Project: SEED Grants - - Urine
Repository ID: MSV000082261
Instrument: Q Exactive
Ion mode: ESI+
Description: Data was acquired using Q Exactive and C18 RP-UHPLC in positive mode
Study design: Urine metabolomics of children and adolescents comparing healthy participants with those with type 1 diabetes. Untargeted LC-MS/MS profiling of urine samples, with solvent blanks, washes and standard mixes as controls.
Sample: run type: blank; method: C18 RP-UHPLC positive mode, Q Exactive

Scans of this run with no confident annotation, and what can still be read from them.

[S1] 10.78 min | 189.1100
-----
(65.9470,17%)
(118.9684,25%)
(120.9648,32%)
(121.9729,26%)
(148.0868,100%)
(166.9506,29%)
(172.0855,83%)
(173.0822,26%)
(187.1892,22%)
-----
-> Formula: undetermined. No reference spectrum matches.

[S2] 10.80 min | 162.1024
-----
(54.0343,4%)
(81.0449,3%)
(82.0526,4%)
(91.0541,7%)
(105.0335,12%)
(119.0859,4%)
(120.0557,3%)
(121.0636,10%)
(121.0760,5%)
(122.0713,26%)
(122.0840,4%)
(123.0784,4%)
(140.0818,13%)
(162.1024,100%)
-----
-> Best ion formula, uncertain: C9H12N3+. Confidence 0.90.
Fragment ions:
  54.0343 C3H4N+
  81.0449 C4H5N2+ loss of C5H7N
  91.0541 C7H7+ loss of C2H5N3
  120.0557 C6H6N3+ loss of C3H6
  121.0636 C6H7N3+•
  121.0760 C7H9N2+ loss of C2H3N
  122.0713 C6H8N3+ loss of C3H4
  122.0840 C7H10N2+•
  123.0784 C6H9N3+•
  162.1024 C9H12N3+ (precursor)

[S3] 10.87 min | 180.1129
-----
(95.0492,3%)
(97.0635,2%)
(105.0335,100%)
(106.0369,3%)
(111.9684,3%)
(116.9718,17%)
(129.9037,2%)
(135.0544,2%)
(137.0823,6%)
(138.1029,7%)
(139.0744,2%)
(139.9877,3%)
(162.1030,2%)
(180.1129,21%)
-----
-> C9H14N3O+; most likely C9H13N3O as [M+H]+. No structure assigned. Confidence 0.83.
Fragment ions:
  105.0335 C7H5O+ loss of C2H9N3
  138.1029 C7H12N3+ loss of C2H2O
  180.1129 C9H14N3O+ (precursor)

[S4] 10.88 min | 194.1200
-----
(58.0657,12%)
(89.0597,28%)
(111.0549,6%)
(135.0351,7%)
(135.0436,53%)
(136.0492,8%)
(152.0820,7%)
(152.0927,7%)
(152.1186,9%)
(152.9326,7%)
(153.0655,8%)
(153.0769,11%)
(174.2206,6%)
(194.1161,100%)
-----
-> C11H16NO2+; most likely C11H15NO2 as [M+H]+. No structure assigned. Confidence 0.82.
Fragment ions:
  58.0657 C3H8N+
  135.0436 C8H7O2+ loss of C3H9N
  194.1161 C11H16NO2+ (precursor)

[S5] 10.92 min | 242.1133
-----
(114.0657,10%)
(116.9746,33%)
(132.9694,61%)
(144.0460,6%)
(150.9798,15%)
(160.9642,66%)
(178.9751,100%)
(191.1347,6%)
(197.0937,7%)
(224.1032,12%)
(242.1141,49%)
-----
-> Likely inorganic or metal-containing ion. Confidence 0.80.

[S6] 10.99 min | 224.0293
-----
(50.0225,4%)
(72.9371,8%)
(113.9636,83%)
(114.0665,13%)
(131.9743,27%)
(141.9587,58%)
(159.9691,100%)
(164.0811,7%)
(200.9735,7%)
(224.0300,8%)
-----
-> Likely inorganic or metal-containing ion. Confidence 0.80.

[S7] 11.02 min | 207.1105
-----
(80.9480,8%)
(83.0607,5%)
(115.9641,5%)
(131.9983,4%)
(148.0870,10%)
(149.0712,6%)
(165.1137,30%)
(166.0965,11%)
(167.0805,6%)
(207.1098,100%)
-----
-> Best ion formula, uncertain: C9H16N2NaO2+. Another ion of the same compound would help confirm this.

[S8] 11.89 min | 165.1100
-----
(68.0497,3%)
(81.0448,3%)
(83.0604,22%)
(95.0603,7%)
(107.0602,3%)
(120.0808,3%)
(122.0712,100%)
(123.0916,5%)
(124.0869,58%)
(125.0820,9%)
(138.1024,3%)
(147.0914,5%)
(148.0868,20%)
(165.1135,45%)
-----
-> By mass alone: 83.0604 C4H7N2+. Formula: undetermined. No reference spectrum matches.
